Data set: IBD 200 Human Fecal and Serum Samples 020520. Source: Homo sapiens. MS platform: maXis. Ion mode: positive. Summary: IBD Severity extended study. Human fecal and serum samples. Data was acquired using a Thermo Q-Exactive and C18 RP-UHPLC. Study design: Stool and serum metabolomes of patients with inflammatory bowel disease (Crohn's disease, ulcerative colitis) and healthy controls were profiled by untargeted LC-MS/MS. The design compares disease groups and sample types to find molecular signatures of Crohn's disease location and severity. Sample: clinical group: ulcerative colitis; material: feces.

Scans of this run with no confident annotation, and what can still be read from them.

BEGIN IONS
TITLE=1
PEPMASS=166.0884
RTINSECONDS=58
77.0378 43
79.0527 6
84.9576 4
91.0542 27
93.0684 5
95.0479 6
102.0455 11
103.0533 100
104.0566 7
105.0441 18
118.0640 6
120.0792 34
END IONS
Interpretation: [M+H]+ of C9H11NO2; best candidate, uncertain: Phenylalanine, NC(Cc1ccccc1)C(=O)O.
Candidates for C9H11NO2 [M+H]+, with the chance of each: 0.67 Phenylalanine, NC(Cc1ccccc1)C(=O)O; 0.33 not listed
Peak assignments: 77.0378 C6H5+ (loss of C3H7NO2); 79.0527 C6H7+ (loss of C3H5NO2); 91.0542 C7H7+ (loss of C2H5NO2); 93.0684 C7H9+ (loss of C2H3NO2); 95.0479 C6H7O+ (loss of C3H5NO); 103.0533 C8H7+ (loss of CH5NO2); 118.0640 C8H8N+ (loss of CH4O2); 120.0792 C8H10N+ (loss of CH2O2)

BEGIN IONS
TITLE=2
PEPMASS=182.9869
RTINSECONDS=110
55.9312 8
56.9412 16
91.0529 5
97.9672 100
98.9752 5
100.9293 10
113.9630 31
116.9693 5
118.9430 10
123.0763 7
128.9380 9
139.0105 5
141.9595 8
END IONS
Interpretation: Likely inorganic or metal-containing ion.

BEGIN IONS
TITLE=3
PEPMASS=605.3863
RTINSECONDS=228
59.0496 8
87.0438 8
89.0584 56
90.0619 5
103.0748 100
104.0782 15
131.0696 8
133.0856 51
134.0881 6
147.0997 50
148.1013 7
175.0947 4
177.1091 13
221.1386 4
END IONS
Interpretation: Best ion formula, uncertain: C33H53N2O8+.
Peak assignments: 59.0496 C3H7O+; 87.0438 C4H7O2+; 103.0748 C5H11O2+; 131.0696 C6H11O3+; 147.0997 C7H15O3+; 175.0947 C8H15O4+

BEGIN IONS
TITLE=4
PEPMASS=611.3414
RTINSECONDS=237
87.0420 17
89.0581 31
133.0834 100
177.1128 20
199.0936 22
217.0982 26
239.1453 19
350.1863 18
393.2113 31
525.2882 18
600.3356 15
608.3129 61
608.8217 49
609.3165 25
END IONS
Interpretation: Best ion formula, uncertain: C33H47N4O7+. A better scan would help confirm this.
Peak assignments: 199.0936 C5H15N2O6+; 217.0982 C12H13N2O2+; 239.1453 C17H19O+; 350.1863 C21H24N3O2+; 393.2113 C19H29N4O5+

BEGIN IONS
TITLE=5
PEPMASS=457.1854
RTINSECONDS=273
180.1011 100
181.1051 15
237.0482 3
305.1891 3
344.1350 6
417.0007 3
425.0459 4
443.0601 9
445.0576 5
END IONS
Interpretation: Best ion formula, uncertain: C24H26N4NaO4+. This ion alone may not settle the call.

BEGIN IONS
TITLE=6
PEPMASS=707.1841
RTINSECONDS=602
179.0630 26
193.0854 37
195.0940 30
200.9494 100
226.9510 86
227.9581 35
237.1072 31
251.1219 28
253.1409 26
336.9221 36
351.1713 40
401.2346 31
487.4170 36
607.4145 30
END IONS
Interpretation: Best ion formula, uncertain: C30H36NaO18+. This ion alone may not settle the call.

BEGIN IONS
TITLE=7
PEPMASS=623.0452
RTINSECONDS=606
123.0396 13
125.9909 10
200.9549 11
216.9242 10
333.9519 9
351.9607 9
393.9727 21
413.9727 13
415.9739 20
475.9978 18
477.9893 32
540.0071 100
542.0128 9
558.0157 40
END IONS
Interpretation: Likely inorganic or metal-containing ion. A better scan would help confirm this.

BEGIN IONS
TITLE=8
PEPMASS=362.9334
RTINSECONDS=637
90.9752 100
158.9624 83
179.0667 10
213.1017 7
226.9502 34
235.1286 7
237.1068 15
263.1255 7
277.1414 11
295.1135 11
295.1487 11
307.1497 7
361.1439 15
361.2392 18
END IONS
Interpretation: Likely inorganic or metal-containing ion.

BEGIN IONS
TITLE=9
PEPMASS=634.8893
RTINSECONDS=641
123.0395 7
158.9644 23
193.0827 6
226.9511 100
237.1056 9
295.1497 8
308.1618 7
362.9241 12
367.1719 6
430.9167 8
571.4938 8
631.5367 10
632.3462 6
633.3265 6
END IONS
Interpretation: Likely inorganic or metal-containing ion. A better scan would help confirm this.

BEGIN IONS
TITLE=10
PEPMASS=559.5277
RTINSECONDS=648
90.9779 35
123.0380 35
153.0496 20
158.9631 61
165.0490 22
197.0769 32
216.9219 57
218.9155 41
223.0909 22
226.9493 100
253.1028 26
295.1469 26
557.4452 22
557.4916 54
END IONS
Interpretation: Likely inorganic or metal-containing ion. A better scan would help confirm this.

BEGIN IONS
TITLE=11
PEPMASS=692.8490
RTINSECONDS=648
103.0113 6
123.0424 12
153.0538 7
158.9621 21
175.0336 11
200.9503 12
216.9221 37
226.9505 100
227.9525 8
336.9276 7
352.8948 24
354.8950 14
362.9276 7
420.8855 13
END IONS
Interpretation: Likely inorganic or metal-containing ion.

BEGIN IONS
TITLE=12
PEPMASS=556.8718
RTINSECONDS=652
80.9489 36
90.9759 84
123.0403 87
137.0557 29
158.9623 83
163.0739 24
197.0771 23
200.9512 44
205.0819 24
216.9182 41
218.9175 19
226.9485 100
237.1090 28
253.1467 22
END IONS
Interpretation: Likely inorganic or metal-containing ion. A better scan would help confirm this.

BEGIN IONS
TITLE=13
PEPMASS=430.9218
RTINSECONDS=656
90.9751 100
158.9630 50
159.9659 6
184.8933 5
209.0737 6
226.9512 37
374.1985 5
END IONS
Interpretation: Likely inorganic or metal-containing ion.

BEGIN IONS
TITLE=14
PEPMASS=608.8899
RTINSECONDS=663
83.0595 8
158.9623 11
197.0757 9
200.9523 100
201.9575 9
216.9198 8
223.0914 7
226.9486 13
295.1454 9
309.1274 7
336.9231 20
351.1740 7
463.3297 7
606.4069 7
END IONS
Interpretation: Likely inorganic or metal-containing ion. A better scan would help confirm this.

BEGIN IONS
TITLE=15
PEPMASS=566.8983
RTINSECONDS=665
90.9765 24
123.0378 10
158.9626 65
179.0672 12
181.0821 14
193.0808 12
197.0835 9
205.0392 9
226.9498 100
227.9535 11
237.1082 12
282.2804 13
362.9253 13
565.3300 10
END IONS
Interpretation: Likely inorganic or metal-containing ion. A better scan would help confirm this.

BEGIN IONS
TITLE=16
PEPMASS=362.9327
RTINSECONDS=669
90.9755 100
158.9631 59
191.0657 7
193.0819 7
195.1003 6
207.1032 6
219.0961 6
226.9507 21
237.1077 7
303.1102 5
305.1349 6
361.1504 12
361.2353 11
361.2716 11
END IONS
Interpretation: Likely inorganic or metal-containing ion.

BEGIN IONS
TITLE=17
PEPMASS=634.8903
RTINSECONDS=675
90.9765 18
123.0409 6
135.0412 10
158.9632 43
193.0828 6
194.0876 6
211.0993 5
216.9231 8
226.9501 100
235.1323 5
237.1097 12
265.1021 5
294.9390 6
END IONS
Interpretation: Likely inorganic or metal-containing ion.

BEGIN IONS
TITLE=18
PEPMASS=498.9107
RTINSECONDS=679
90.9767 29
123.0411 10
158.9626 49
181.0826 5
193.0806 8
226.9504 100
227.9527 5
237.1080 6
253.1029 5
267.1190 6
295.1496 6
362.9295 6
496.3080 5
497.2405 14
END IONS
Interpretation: Likely inorganic or metal-containing ion. A better scan would help confirm this.

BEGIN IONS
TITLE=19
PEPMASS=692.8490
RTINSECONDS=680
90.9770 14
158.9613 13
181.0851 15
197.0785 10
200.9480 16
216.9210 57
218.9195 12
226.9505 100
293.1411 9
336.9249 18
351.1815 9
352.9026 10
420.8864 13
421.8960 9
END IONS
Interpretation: Likely inorganic or metal-containing ion. A better scan would help confirm this.

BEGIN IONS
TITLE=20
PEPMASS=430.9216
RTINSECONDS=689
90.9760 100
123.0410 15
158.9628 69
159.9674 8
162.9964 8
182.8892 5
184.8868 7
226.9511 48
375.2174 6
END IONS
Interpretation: Likely inorganic or metal-containing ion.

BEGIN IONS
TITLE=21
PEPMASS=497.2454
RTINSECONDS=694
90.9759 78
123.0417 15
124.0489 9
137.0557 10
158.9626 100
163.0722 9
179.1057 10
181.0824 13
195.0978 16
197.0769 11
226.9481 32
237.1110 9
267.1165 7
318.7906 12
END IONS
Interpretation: Reads as magnesium adduct ion (MgC18H39N3O11+).

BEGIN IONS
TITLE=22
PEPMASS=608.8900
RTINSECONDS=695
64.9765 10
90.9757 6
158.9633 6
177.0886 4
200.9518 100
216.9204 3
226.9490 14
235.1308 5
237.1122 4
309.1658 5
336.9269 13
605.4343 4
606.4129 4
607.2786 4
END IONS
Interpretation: Likely inorganic or metal-containing ion.

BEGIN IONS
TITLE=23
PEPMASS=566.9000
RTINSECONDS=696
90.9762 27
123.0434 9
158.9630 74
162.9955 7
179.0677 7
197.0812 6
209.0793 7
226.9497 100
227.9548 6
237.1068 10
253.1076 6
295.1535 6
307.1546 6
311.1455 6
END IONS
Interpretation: Likely inorganic or metal-containing ion.

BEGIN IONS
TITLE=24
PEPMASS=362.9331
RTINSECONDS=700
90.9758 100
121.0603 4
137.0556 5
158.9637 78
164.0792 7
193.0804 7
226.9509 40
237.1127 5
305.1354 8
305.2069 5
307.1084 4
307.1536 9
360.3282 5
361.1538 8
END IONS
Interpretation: Likely inorganic or metal-containing ion.

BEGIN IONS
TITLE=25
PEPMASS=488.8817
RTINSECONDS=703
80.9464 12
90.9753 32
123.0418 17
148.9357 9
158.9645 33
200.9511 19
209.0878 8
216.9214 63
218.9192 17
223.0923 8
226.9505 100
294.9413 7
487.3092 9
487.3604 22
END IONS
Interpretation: Likely inorganic or metal-containing ion.

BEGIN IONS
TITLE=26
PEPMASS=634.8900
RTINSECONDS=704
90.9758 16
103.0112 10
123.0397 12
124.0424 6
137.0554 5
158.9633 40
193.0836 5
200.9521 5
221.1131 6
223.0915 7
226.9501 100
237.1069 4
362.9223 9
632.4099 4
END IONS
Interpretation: Likely inorganic or metal-containing ion.

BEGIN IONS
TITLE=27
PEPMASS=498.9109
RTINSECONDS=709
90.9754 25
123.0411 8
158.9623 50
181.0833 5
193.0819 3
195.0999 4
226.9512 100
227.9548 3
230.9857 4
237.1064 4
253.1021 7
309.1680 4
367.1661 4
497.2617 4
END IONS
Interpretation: Likely inorganic or metal-containing ion. A better scan would help confirm this.

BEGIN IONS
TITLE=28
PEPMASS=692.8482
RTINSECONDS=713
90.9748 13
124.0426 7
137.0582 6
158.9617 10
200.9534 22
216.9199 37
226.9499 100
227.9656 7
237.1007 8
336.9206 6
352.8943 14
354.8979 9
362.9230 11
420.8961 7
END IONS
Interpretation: Likely inorganic or metal-containing ion. A better scan would help confirm this.

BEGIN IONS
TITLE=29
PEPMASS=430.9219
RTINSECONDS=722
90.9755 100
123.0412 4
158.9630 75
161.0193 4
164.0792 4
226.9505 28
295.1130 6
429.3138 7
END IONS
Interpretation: Likely inorganic or metal-containing ion.
